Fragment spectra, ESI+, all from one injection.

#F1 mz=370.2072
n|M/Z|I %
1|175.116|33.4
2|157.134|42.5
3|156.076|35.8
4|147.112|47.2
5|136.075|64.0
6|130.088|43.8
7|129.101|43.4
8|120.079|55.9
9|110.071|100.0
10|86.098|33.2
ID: Tentative composition C16H28N5O5+. This spectrum alone may not be enough to confirm it. Confidence 0.53. RT 2.6 min.
Peak assignments: 110.071: C5H8N3+ | 136.075: C8H10NO+ | 147.112: C6H15N2O2+ | 156.076: C6H10N3O2+ | 157.134: C8H17N2O+

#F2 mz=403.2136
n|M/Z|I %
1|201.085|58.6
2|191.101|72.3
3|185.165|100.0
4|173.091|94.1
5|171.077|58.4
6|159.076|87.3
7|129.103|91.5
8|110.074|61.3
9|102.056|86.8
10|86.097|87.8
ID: Fragments with one fitting formula: 159.076 C6H11N2O3+, 86.097 C5H12N+. Often a marker: 86.097 (leucine or isoleucine immonium); isomers are possible. Formula: undetermined. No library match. RT 2.6 min.

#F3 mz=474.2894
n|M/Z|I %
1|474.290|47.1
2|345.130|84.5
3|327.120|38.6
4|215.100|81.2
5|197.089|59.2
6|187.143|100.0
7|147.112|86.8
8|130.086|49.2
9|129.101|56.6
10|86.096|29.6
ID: Tentative composition C21H40N5O7+. This spectrum alone may not be enough to confirm it. Confidence 0.60. RT 2.6 min.
Peak assignments: 86.096: C5H12N+ | 129.101: C6H13N2O+ | 130.086: C6H12NO2+ | 147.112: C6H15N2O2+ | 187.143: C9H19N2O2+ | 215.100: C7H13N5O3+• | 474.290: C21H40N5O7+ precursor

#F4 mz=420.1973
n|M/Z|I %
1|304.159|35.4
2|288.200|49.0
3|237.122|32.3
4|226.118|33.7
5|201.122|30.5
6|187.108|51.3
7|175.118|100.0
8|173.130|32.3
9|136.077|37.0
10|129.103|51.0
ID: Fragments with one fitting formula: 129.103 C6H13N2O+. Formula: undetermined. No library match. RT 2.6 min.

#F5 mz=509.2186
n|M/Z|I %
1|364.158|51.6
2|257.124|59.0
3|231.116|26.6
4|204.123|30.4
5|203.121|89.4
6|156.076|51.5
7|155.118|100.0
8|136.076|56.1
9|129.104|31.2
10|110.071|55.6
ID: Fragments with one fitting formula: 156.076 C6H10N3O2+, 136.076 C8H10NO+. Often a marker: 136.076 (tyrosine immonium); isomers are possible. Formula: undetermined. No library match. RT 2.6 min.

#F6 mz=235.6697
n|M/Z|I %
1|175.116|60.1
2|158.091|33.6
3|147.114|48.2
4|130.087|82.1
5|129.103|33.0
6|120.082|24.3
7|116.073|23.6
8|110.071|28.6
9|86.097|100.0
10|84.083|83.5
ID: Formula: undetermined. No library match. RT 2.6 min.

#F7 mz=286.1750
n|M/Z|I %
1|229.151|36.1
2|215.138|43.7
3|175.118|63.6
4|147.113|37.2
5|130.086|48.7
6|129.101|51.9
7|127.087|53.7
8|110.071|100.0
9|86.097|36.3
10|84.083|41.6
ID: Fragments with one fitting formula: 127.087 C6H11N2O+, 86.097 C5H12N+. Often a marker: 86.097 (leucine or isoleucine immonium); isomers are possible. Formula: undetermined. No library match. RT 2.6 min.

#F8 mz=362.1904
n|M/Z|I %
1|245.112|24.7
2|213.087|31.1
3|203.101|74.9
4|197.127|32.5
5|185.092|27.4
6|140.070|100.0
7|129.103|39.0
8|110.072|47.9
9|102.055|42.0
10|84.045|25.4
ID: C15H28N3O7+; most likely C15H27N3O7 as [M+H]+. No structure assigned. A better scan would help confirm this. Confidence 0.89. RT 2.5 min.
Peak assignments: 84.045: C4H6NO+ | 102.055: C4H8NO2+ | 110.072: C5H8N3+ | 129.103: C6H13N2O+ | 140.070: C7H10NO2+ | 185.092: C8H13N2O3+ | 197.127: C10H17N2O2+ | 213.087: C9H13N2O4+ | 245.112: C10H17N2O5+

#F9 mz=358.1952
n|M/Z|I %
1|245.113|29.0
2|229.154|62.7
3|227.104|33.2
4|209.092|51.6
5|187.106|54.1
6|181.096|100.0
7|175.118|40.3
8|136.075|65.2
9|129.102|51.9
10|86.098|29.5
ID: Precursor loses C5H7NO3 to 229.154. Formula: undetermined. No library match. RT 2.5 min.

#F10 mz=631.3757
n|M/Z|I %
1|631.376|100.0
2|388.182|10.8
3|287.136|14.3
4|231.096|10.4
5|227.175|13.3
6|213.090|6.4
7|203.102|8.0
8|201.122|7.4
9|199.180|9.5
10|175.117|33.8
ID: Formula: undetermined. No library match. RT 2.6 min.

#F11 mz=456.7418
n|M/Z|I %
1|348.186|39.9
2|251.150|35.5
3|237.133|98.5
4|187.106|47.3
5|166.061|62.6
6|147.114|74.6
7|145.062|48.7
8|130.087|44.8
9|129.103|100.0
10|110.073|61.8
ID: Fragments with one fitting formula: 130.087 C6H12NO2+, 129.103 C6H13N2O+. Formula: undetermined. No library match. RT 2.6 min.

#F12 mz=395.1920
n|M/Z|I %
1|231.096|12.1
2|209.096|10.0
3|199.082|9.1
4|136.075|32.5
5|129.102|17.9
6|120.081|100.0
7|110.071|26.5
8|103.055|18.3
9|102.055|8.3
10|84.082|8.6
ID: Fragments with one fitting formula: 120.081 C8H10N+, 110.071 C5H8N3+, 102.055 C4H8NO2+, 84.082 C5H10N+. Often a marker: 120.081 (phenylalanine immonium), 110.071 (histidine immonium); isomers are possible. Formula: undetermined. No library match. RT 2.6 min.

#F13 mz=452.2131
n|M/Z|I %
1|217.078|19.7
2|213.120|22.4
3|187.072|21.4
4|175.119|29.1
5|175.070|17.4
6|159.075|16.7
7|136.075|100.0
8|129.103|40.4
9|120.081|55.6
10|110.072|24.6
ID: Tentative composition C20H30N5O7+. A better scan would help confirm this. Confidence 0.75. RT 2.6 min.
Peak assignments: 110.072: C5H8N3+ | 120.081: C8H10N+ | 129.103: C6H13N2O+ | 136.075: C8H10NO+ | 159.075: C6H11N2O3+ | 175.070: C6H11N2O4+ | 175.119: C6H15N4O2+ | 187.072: C7H11N2O4+ | 213.120: C5H17N4O5+

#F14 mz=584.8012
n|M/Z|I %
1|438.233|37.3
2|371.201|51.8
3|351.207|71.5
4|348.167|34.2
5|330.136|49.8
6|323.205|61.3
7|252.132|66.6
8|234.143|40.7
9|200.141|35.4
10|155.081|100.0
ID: Formula: undetermined. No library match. RT 2.6 min.

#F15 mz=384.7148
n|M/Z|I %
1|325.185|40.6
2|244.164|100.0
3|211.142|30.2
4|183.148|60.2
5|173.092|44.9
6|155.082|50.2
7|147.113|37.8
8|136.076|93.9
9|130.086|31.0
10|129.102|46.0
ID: Formula: undetermined. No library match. RT 2.6 min.

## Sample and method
Sample origin: Mus musculus
Acquired on: maXis 4G
Study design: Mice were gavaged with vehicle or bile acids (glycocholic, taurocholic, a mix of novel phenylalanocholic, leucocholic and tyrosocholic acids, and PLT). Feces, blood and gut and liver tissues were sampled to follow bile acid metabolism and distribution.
Run details: treatment: glycocholic acid gavage; material: ileum; extract: methanol-water (7:3)
Data set: Bile acids gavage experiment
Keywords: bile acids, mice
